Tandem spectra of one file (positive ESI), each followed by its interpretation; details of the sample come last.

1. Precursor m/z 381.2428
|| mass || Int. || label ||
|| 95.086 || 13 || C7H11+ ||
|| 107.086 || 34 || C8H11+ ||
|| 109.101 || 13 || C8H13+ ||
|| 131.086 || 14 || C10H11+ ||
|| 133.101 || 14 || C10H13+ ||
|| 135.081 || 13 || C9H11O+ ||
|| 145.101 || 15 || C11H13+ ||
|| 157.101 || 15 || C12H13+ ||
|| 171.117 || 39 || C13H15+ ||
|| 185.132 || 14 || C14H17+ (loss of C11H16O3) ||
|| 197.132 || 37 || C15H17+ (loss of C10H16O3) ||
|| 211.149 || 15 || C16H19+ (loss of C9H14O3) ||
|| 253.195 || 29 || C19H25+ (loss of C6H8O3) ||
|| 254.202 || 23 ||  ||
|| 299.201 || 67 || C20H27O2+ (loss of C5H6O) ||
|| 335.168 || 48 ||  ||
|| 363.230 || 28 ||  ||
|| 381.241 || 100 || C25H33O3+ precursor ||
Assignment: Tentative composition C25H33O3+. Observed at 252 s.

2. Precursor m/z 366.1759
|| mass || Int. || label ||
|| 79.054 || 25 || C6H7+ ||
|| 81.070 || 32 || C6H9+ ||
|| 83.004 || 24 ||  ||
|| 85.065 || 46 || C5H9O+ ||
|| 93.070 || 26 || C7H9+ ||
|| 95.086 || 76 || C7H11+ ||
|| 107.086 || 29 || C8H11+ ||
|| 123.081 || 99 || C8H11O+ ||
|| 145.101 || 90 || C11H13+ ||
|| 148.097 || 35 || C6H14NO3+ ||
|| 159.117 || 45 || C12H15+ ||
|| 171.117 || 25 || C13H15+ (loss of C2H13NO9) ||
|| 211.148 || 25 ||  ||
|| 237.161 || 26 ||  ||
|| 266.210 || 31 ||  ||
|| 301.182 || 29 ||  ||
|| 318.174 || 100 ||  ||
|| 347.185 || 25 ||  ||
Assignment: Tentative composition C15H28NO9+. The call may need more than this one scan. Observed at 253 s.

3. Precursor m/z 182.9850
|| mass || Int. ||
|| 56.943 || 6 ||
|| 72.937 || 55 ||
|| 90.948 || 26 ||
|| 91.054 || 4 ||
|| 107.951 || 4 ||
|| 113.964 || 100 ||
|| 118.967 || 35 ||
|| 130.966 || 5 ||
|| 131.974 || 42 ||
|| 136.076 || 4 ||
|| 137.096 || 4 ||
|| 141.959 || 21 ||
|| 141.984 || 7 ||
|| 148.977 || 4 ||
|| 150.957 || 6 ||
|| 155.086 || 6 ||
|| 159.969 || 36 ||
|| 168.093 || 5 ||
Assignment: Likely inorganic or metal-containing ion. Observed at 253 s.

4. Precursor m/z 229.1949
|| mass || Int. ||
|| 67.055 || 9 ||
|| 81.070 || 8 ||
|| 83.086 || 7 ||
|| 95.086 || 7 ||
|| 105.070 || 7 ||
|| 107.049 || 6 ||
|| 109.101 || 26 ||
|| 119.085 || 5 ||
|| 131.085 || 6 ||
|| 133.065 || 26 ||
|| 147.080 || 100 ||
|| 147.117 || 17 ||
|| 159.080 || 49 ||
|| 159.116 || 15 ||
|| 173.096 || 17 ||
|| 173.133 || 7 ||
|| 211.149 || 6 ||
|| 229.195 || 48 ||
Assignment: Tentative composition C17H25+. Some main peaks are unassigned, so the spectrum may be mixed. Observed at 254 s.

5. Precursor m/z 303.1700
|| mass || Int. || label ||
|| 81.070 || 11 || C6H9+ ||
|| 95.086 || 14 || C7H11+ ||
|| 107.086 || 8 || C8H11+ (loss of C9H12N2O3) ||
|| 109.102 || 5 || C8H13+ (loss of C9H10N2O3) ||
|| 119.086 || 5 || C9H11+ (loss of C8H12N2O3) ||
|| 121.102 || 12 || C9H13+ (loss of C8H10N2O3) ||
|| 124.076 || 27 || C7H10NO+ (loss of C10H13NO2) ||
|| 145.102 || 9 || C11H13+ (loss of C6H10N2O3) ||
|| 147.117 || 5 || C11H15+ (loss of C6H8N2O3) ||
|| 149.097 || 13 || C10H13O+ (loss of C7H10N2O2) ||
|| 159.117 || 8 || C12H15+ (loss of C5H8N2O3) ||
|| 171.117 || 5 || C13H15+ (loss of C4H8N2O3) ||
|| 180.102 || 100 || C10H14NO2+ (loss of C7H9NO) ||
|| 239.180 || 9 ||  ||
|| 256.215 || 5 ||  ||
|| 257.190 || 13 ||  ||
|| 285.186 || 9 ||  ||
|| 303.167 || 46 || C17H23N2O3+ precursor ||
Assignment: C17H23N2O3+; most likely C17H22N2O3 as [M+H]+. No structure assigned. A better scan would help confirm this. Observed at 255 s.

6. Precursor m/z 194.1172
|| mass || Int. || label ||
|| 58.066 || 17 || C3H8N+ (loss of C8H8O2) ||
|| 71.952 || 13 ||  ||
|| 81.070 || 4 || C6H9+ (loss of C5H7NO2) ||
|| 93.070 || 4 || C7H9+ (loss of C4H7NO2) ||
|| 111.968 || 6 ||  ||
|| 112.978 || 5 ||  ||
|| 119.085 || 4 || C9H11+ (loss of C2H5NO2) ||
|| 129.979 || 3 ||  ||
|| 130.989 || 6 ||  ||
|| 133.101 || 4 || C10H13+ (loss of CH3NO2) ||
|| 135.044 || 58 || C8H7O2+ (loss of C3H9N) ||
|| 135.117 || 5 || C10H15+ (loss of CHNO2) ||
|| 147.117 || 19 ||  ||
|| 148.120 || 5 ||  ||
|| 157.101 || 5 ||  ||
|| 175.112 || 12 ||  ||
|| 176.115 || 4 ||  ||
|| 194.117 || 100 || C11H16NO2+ precursor ||
Assignment: C11H16NO2+; most likely C11H15NO2 as [M+H]+. No structure assigned. Observed at 255 s.

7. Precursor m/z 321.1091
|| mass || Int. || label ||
|| 71.050 || 6 || C4H7O+ ||
|| 81.070 || 6 || C6H9+ ||
|| 95.086 || 14 || C7H11+ ||
|| 107.086 || 5 || C8H11+ ||
|| 109.101 || 15 || C8H13+ ||
|| 121.101 || 13 || C9H13+ ||
|| 127.075 || 6 || C7H11O2+ (loss of C11H7NaO2) ||
|| 145.101 || 14 || C11H13+ (loss of C7H5NaO4) ||
|| 147.117 || 15 || C11H15+ (loss of C7H3NaO4) ||
|| 149.096 || 27 || C10H13O+ (loss of C8H5NaO3) ||
|| 159.117 || 6 || C12H15+ (loss of C6H3NaO4) ||
|| 171.117 || 6 || C13H15+ (loss of C5H3NaO4) ||
|| 173.133 || 5 ||  ||
|| 189.127 || 11 ||  ||
|| 257.190 || 40 ||  ||
|| 275.201 || 18 ||  ||
|| 303.195 || 16 ||  ||
|| 321.109 || 100 || C18H18NaO4+ precursor ||
Assignment: Tentative composition C18H18NaO4+. A better scan would help confirm this. Observed at 256 s.
Structure candidates for C18H18O4 [M+Na]+, most likely first: metochalcone, COc1ccc(C=CC(=O)c2ccc(OC)cc2OC)cc1 (0.21) | 5,7-dimethoxy-8-methyl-2-phenyl-2,3-dihydrochromen-4-one, COc1cc(OC)c2c(c1C)OC(c1ccccc1)CC2=O (0.03) | not listed (0.76)

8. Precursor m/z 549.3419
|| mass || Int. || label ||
|| 299.175 || 42 || C18H23N2O2+ ||
|| 300.183 || 100 || C18H24N2O2+• ||
|| 301.186 || 9 ||  ||
|| 424.259 || 7 || C25H34N3O3+ (loss of C7H11NO) ||
|| 425.267 || 10 || C25H35N3O3+• ||
|| 549.341 || 28 || C32H45N4O4+ precursor ||
Assignment: Tentative composition C32H45N4O4+. Likely class: Tetrapyrroles and derivatives. A better scan would help confirm this. Observed at 257 s.

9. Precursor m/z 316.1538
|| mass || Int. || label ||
|| 95.085 || 38 || C7H11+ ||
|| 105.070 || 37 || C8H9+ ||
|| 107.049 || 44 || C7H7O+ ||
|| 107.086 || 38 || C8H11+ ||
|| 119.086 || 31 || C9H11+ (loss of C9H11NO4) ||
|| 133.065 || 52 || C9H9O+ (loss of C9H13NO3) ||
|| 133.101 || 40 || C10H13+ (loss of C8H9NO4) ||
|| 143.086 || 33 || C11H11+ (loss of C7H11NO4) ||
|| 149.096 || 42 || C10H13O+ (loss of C8H9NO3) ||
|| 159.117 || 94 || C12H15+ (loss of C6H7NO4) ||
|| 175.112 || 31 || C12H15O+ (loss of C6H7NO3) ||
|| 187.112 || 31 || C13H15O+ (loss of C5H7NO3) ||
|| 211.148 || 40 || C16H19+ (loss of C2H3NO4) ||
|| 227.143 || 34 || C16H19O+ (loss of C2H3NO3) ||
|| 253.195 || 32 ||  ||
|| 269.190 || 100 ||  ||
|| 270.193 || 57 ||  ||
|| 271.205 || 69 ||  ||
Assignment: The ion is C18H22NO4+. A better scan would help confirm this. Observed at 257 s.

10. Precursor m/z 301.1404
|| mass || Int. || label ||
|| 95.085 || 2 || C7H11+ ||
|| 105.070 || 2 || C8H9+ (loss of C8H13NaO4) ||
|| 107.049 || 4 || C7H7O+ (loss of C9H15NaO3) ||
|| 108.052 || 2 ||  ||
|| 109.101 || 3 || C8H13+ (loss of C8H9NaO4) ||
|| 121.101 || 3 || C9H13+ (loss of C7H9NaO4) ||
|| 123.117 || 3 || C9H15+ (loss of C7H7NaO4) ||
|| 133.065 || 4 || C9H9O+ (loss of C7H13NaO3) ||
|| 133.101 || 4 || C10H13+ (loss of C6H9NaO4) ||
|| 134.068 || 3 ||  ||
|| 147.117 || 7 || C11H15+ (loss of C5H7NaO4) ||
|| 159.117 || 2 || C12H15+ (loss of C4H7NaO4) ||
|| 173.133 || 2 || C13H17+ (loss of C3H5NaO4) ||
|| 193.122 || 2 || C12H17O2+ (loss of C4H5NaO2) ||
|| 199.148 || 4 || C15H19+ (loss of CH3NaO4) ||
|| 255.211 || 14 ||  ||
|| 283.130 || 3 || C16H20NaO3+ (loss of H2O) ||
|| 301.141 || 100 || C16H22NaO4+ precursor ||
Assignment: C16H22NaO4+; most likely C16H22O4 as [M+Na]+. No structure assigned. Observed at 257 s.

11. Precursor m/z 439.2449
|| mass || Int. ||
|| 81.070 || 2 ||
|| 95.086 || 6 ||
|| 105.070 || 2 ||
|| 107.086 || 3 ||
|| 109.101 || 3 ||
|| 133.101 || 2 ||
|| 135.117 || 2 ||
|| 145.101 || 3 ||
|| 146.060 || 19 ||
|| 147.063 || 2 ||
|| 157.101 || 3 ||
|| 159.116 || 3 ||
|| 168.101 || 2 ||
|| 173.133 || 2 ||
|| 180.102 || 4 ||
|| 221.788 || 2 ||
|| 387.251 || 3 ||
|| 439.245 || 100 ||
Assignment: The ion is C25H36NaO5+. This ion alone may not settle the call. Observed at 258 s.

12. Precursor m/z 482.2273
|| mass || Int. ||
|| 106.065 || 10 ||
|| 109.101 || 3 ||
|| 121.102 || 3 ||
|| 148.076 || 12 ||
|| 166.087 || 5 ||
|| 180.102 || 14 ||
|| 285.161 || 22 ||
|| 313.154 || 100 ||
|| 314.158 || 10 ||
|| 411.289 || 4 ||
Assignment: Low-mass fragments fit 166.087 C9H12NO2+, 106.065 C7H8N+. Tentative formulas, best first: C22H38NNaO7P+ (score 0.35, explains 92%). Observed at 258 s.

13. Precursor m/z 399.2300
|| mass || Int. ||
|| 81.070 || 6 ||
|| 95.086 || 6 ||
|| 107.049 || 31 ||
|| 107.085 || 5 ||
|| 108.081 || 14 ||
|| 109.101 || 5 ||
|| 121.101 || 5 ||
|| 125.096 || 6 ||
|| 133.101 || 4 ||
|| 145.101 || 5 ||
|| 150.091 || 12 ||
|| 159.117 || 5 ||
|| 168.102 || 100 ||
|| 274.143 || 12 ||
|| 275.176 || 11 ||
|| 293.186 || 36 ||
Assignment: Low-mass fragments fit 159.117 C12H15+, 150.091 C9H12NO+, 125.096 C8H13O+, 108.081 C7H10N+, 107.049 C7H7O+, 95.086 C7H11+, 81.070 C6H9+. Tentative formulas, best first: C20H35N2O4S+ (score 0.11, explains 92%). Observed at 258 s.

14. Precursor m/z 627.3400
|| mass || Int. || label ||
|| 55.055 || 4 ||  ||
|| 61.949 || 5 ||  ||
|| 83.086 || 9 || C6H11+ ||
|| 121.089 || 5 ||  ||
|| 126.091 || 10 || C7H12NO+ ||
|| 146.842 || 5 ||  ||
|| 166.086 || 8 || C9H12NO2+ ||
|| 180.102 || 25 || C10H14NO2+ ||
|| 359.161 || 30 || C19H23N2O5+ ||
|| 377.172 || 100 || C19H25N2O6+ ||
|| 424.005 || 6 ||  ||
|| 466.237 || 9 || C31H32NO3+ (loss of C2H15N3O5) ||
|| 502.258 || 35 || C31H36NO5+ (loss of C2H11N3O3) ||
Assignment: Tentative composition C33H47N4O8+. Observed at 259 s.

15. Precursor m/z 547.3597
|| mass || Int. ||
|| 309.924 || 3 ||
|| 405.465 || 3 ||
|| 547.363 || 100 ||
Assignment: Tentative composition C30H52NaO7+. A better scan would help confirm this. Observed at 259 s.

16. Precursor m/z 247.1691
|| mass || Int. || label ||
|| 81.070 || 12 || C6H9+ (loss of C10H14O2) ||
|| 93.070 || 20 || C7H9+ (loss of C9H14O2) ||
|| 105.070 || 19 || C8H9+ (loss of C8H14O2) ||
|| 107.086 || 31 || C8H11+ (loss of C8H12O2) ||
|| 119.085 || 17 || C9H11+ (loss of C7H12O2) ||
|| 124.087 || 57 ||  ||
|| 131.085 || 15 || C10H11+ (loss of C6H12O2) ||
|| 133.101 || 12 || C10H13+ (loss of C6H10O2) ||
|| 145.101 || 44 || C11H13+ (loss of C5H10O2) ||
|| 159.117 || 20 || C12H15+ (loss of C4H8O2) ||
|| 173.133 || 12 || C13H17+ (loss of C3H6O2) ||
|| 187.148 || 18 || C14H19+ (loss of C2H4O2) ||
|| 201.128 || 12 || C14H17O+ (loss of C2H6O) ||
|| 201.164 || 78 || C15H21+ (loss of CH2O2) ||
|| 204.109 || 39 ||  ||
|| 211.148 || 17 || C16H19+ (loss of 2 H2O) ||
|| 229.160 || 12 || C16H21O+ (loss of H2O) ||
|| 247.169 || 100 || C16H23O2+ precursor ||
Assignment: The ion is C16H23O2+. A better scan would help confirm this. Observed at 260 s.

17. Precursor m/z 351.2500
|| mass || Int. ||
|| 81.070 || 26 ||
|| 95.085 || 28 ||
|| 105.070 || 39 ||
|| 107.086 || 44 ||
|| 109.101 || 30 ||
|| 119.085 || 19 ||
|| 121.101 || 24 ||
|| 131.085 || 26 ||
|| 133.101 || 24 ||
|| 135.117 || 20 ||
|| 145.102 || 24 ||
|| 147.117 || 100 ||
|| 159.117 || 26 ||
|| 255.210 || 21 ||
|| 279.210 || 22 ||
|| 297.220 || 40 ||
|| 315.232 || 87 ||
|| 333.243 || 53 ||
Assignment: Low-mass fragments fit 147.117 C11H15+, 145.102 C11H13+, 135.117 C10H15+, 133.101 C10H13+, 131.085 C10H11+, 121.101 C9H13+, 119.085 C9H11+, 109.101 C8H13+, 107.086 C8H11+, 105.070 C8H9+, 95.085 C7H11+, 81.070 C6H9+. Observed at 260 s.

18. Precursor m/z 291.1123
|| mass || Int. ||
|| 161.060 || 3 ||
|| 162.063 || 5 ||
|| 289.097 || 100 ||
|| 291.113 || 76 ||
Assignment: Tentative composition C18H15N2O2+. A better scan would help confirm this. Observed at 262 s.

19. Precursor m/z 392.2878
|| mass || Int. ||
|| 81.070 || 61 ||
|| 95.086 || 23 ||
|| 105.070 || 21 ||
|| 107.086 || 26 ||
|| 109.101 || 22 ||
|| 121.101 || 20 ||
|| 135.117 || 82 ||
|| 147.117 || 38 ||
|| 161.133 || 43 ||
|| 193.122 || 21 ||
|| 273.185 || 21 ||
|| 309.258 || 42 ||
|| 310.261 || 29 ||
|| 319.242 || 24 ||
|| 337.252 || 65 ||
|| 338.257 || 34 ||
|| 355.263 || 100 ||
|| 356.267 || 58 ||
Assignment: Likely 12-Ketolithocholic acid, CC(CCC(=O)O)C1CCC2C3CCC4CC(O)CCC4(C)C3CC(=O)C12C or a close isomer (C24H38O4, [M+H]+). Likely class: Steroids and steroid derivatives. What was isolated is the M+1 isotope of that ion. Observed at 262 s.

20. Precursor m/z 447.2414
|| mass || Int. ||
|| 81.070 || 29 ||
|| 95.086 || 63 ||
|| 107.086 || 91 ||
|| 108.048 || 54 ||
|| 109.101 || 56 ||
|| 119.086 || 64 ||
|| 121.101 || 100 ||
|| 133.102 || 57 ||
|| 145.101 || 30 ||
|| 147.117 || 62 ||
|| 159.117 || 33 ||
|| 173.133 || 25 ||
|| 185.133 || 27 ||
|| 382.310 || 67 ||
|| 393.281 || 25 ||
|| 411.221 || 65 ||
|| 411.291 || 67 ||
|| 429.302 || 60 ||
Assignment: Losses from the precursor: 2 H2O to 411.221. Low-mass fragments fit 173.133 C13H17+, 159.117 C12H15+, 147.117 C11H15+, 145.101 C11H13+, 133.102 C10H13+, 121.101 C9H13+, 119.086 C9H11+, 109.101 C8H13+, 107.086 C8H11+, 95.086 C7H11+, 81.070 C6H9+. Observed at 263 s.

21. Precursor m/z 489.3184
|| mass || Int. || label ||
|| 69.070 || 4 || C5H9+ ||
|| 80.948 || 27 ||  ||
|| 81.070 || 6 || C6H9+ ||
|| 93.070 || 3 || C7H9+ ||
|| 95.086 || 5 || C7H11+ ||
|| 107.086 || 5 || C8H11+ ||
|| 109.101 || 15 || C8H13+ ||
|| 119.086 || 4 || C9H11+ ||
|| 121.102 || 6 || C9H13+ ||
|| 133.102 || 3 || C10H13+ ||
|| 135.118 || 3 || C10H15+ ||
|| 145.101 || 3 || C11H13+ ||
|| 147.116 || 3 || C11H15+ ||
|| 159.117 || 4 || C12H15+ ||
|| 447.270 || 4 ||  ||
|| 450.458 || 3 ||  ||
|| 471.309 || 17 || C27H44NaO5+ (loss of H2O) ||
|| 489.319 || 100 || C27H46NaO6+ precursor ||
Assignment: C27H46NaO6+; most likely C27H46O6 as [M+Na]+. No structure assigned. Observed at 263 s.

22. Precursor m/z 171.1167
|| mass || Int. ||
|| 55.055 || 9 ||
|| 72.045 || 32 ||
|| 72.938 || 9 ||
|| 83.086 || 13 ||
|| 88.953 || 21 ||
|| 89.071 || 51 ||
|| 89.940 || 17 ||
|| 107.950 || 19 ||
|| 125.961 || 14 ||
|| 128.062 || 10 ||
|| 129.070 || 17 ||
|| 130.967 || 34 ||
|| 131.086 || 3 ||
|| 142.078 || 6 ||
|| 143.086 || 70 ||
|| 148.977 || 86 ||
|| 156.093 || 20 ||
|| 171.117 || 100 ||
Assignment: The ion is C13H15+. A better scan would help confirm this. Observed at 264 s.

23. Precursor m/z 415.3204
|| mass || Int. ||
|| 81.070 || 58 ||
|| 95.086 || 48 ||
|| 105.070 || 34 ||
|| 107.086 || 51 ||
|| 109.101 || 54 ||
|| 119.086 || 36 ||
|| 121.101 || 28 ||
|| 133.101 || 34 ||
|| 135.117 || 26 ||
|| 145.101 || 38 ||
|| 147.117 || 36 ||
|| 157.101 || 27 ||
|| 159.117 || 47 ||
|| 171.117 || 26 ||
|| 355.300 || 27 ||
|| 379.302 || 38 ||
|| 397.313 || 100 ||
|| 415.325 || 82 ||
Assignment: Losses from the precursor: C2H4O2 to 355.300. Low-mass fragments fit 171.117 C13H15+, 159.117 C12H15+, 157.101 C12H13+, 147.117 C11H15+, 145.101 C11H13+, 135.117 C10H15+, 133.101 C10H13+, 121.101 C9H13+, 119.086 C9H11+, 109.101 C8H13+, 107.086 C8H11+, 105.070 C8H9+, 95.086 C7H11+, 81.070 C6H9+. Observed at 264 s.

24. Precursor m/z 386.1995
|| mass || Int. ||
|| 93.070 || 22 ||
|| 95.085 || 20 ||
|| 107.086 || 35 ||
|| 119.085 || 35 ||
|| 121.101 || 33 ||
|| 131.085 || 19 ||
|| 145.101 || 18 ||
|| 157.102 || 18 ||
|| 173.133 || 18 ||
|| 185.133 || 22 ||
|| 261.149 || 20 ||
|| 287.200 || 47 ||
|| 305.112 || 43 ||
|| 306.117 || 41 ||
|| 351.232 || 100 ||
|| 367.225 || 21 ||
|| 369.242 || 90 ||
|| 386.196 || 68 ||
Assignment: Low-mass fragments fit 173.133 C13H17+, 145.101 C11H13+, 131.085 C10H11+, 121.101 C9H13+, 119.085 C9H11+, 107.086 C8H11+, 95.085 C7H11+, 93.070 C7H9+. Observed at 265 s.

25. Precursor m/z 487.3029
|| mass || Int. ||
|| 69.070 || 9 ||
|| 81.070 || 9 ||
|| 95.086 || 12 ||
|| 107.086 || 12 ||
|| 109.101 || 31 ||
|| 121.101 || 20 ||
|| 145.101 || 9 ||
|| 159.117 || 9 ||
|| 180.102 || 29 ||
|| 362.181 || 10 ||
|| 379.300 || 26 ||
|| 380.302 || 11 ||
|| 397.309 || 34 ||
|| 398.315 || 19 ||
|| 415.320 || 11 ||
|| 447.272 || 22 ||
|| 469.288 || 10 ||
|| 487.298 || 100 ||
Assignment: Low-mass fragments fit 159.117 C12H15+, 145.101 C11H13+, 121.101 C9H13+, 109.101 C8H13+, 107.086 C8H11+, 95.086 C7H11+, 81.070 C6H9+, 69.070 C5H9+. Observed at 265 s.

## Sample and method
Organism or sample type: Rattus norvegicus
Mass spectrometer: Q Exactive
Preparation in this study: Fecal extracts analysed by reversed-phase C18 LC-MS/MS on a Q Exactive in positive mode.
Run details: setting: chronic disruption of rhythms; treatment: control diet; material: feces
Title: ONR Primary - Rat - fecal
Accession: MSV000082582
